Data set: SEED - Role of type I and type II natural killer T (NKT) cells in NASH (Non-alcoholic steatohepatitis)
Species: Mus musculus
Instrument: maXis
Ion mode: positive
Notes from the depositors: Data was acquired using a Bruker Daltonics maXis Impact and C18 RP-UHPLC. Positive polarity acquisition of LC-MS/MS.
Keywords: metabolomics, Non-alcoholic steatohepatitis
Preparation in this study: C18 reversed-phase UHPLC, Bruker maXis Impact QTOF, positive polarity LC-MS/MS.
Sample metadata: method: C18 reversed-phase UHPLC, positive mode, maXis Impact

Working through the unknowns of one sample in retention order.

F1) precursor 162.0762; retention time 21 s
++++, 70-100%: [84.0453 [C4H6NO+]]
++, 10-30%: [101.0599 [C5H9O2+], 160.1339]
+, 0-10%: [84.0807 [C5H10N+], 116.0701 [C5H10NO2+], 130.0479]
What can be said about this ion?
Ion C6H12NO4+, likely [M+H]+ of C6H11NO4; structure open. Likely class: Carboxylic acids and derivatives. A better scan would help confirm this.
Structure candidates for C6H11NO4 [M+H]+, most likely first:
Glutamic acid gamma methyl ester, COC(=O)CCC(N)C(=O)O, p=0.24
methyl glutamate, COC(=O)C(N)CCC(=O)O, p=0.05
not listed, p=0.71

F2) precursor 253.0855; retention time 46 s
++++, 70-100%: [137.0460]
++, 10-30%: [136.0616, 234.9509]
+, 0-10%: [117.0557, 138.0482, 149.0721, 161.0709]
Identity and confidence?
Small ions: 137.0460 C5H5N4O+, 136.0616 C5H6N5+. Commonly read as 136.0616 (protonated adenine), though other structures fit. Formula: undetermined. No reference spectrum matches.

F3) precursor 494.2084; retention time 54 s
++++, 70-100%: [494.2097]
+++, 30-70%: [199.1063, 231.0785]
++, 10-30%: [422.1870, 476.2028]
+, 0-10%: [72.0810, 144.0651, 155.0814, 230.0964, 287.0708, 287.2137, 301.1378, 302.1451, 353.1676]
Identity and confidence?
Small ions: 155.0814 C7H11N2O2+, 144.0651 C6H10NO3+, 72.0810 C4H10N+. Formula: undetermined. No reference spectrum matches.

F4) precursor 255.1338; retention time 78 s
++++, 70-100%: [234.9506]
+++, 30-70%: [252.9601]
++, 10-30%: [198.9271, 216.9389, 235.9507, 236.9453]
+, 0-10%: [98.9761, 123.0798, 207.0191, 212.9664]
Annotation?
Reads as inorganic or metal-containing ion.

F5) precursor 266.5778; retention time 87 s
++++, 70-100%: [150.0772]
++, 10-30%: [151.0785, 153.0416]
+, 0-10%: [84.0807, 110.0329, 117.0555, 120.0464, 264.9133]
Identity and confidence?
Formula: undetermined. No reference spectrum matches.

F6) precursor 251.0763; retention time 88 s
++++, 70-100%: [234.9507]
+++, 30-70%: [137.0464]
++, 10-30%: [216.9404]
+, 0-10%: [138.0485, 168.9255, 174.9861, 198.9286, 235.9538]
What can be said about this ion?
Best ion formula, uncertain: C10H11N4O4+. Much of the strong signal is not assigned to this ion.

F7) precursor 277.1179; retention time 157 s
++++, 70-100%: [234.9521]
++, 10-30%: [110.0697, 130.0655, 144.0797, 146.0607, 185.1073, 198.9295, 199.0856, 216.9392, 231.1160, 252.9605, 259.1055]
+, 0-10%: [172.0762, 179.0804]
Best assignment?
Small ions: 130.0655 C9H8N+. Formula: undetermined. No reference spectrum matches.

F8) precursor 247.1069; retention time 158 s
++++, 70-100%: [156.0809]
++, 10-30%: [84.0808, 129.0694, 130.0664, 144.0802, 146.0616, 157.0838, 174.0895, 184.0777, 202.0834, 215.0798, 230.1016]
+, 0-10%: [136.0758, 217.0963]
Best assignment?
Neutral losses: CH4O to 215.0798. Small ions: 156.0809 C11H10N+, 136.0758 C8H10NO+, 84.0808 C5H10N+. Formula: undetermined. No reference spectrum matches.

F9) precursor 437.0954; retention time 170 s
++++, 70-100%: [230.0417 [C10H9NNaO4+]]
++, 10-30%: [162.0552 [C9H8NO2+], 231.0448, 282.0286]
+, 0-10%: [190.0504 [C10H8NO3+], 264.0187, 411.0771]
Which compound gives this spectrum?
Best ion formula, uncertain: C20H18N2NaO8+.

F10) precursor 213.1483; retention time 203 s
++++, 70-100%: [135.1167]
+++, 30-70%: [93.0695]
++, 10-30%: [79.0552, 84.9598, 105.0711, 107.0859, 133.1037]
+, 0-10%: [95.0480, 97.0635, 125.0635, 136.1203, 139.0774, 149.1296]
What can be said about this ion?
Small ions: 135.1167 C10H15+, 107.0859 C8H11+, 93.0695 C7H9+. Formula candidates: C12H21O3+, score 0.50. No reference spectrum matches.

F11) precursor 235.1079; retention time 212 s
++++, 70-100%: [191.0819 [C10H11N2O2+]]
+++, 30-70%: [147.0923 [C9H11N2+], 173.0710 [C10H9N2O+]]
++, 10-30%: [91.0548 [C7H7+], 118.0658 [C8H8N+], 145.0763 [C9H9N2+], 161.1054, 189.1030 [C11H13N2O+], 217.0977 [C12H13N2O2+]]
+, 0-10%: [120.0807 [C8H10N+], 131.0740, 146.0781, 174.0789, 235.1050]
What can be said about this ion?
[M+H]+ of C12H14N2O3; best candidate, uncertain: 4-(2-hydroxyethyl)-6,7-dimethyl-1H-quinoxaline-2,3-dione, Cc1cc2[nH]c(=O)c(=O)n(CCO)c2cc1C.
Structure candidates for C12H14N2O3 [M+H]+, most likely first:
4-(2-hydroxyethyl)-6,7-dimethyl-1H-quinoxaline-2,3-dione, Cc1cc2[nH]c(=O)c(=O)n(CCO)c2cc1C, p=0.58
not listed, p=0.42

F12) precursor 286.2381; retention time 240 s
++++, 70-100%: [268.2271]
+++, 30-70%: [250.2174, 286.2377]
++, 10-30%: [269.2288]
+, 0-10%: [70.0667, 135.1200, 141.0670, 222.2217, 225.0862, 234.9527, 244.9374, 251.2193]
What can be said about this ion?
Neutral losses: H2O to 268.2271, 2 H2O to 250.2174. Formula candidates: C16H32NO3+, score 0.95. Top candidate: [M+H]+ of C16H31NO3. Assuming C16H32NO3+: fragments: 268.2271 C16H30NO2+, 250.2174 C16H28NO+, 222.2217 C15H28N+. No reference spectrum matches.

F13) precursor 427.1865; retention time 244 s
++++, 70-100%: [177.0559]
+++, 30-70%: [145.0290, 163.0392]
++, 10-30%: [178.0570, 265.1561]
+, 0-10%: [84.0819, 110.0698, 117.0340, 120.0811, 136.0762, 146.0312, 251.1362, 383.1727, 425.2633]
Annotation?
Ion C23H27N2O6+, likely [M+H]+ of C23H26N2O6; structure open.

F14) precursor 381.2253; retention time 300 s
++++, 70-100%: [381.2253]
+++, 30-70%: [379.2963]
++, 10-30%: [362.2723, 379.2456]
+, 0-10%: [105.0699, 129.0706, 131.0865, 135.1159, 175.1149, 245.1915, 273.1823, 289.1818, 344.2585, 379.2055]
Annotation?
Small ions: 105.0699 C8H9+. Formula: undetermined. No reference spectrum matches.

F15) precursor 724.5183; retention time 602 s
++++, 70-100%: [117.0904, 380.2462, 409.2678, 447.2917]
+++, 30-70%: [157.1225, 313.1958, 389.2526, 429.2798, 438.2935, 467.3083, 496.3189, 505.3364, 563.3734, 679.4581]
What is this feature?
Small ions: 157.1225 C9H17O2+. Formula: undetermined. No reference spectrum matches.

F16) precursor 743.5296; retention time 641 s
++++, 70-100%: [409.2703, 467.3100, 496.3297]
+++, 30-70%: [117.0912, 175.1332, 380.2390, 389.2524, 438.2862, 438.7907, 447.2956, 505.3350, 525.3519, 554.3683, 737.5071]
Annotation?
Small ions: 117.0912 C6H13O2+. Formula: undetermined. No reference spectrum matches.
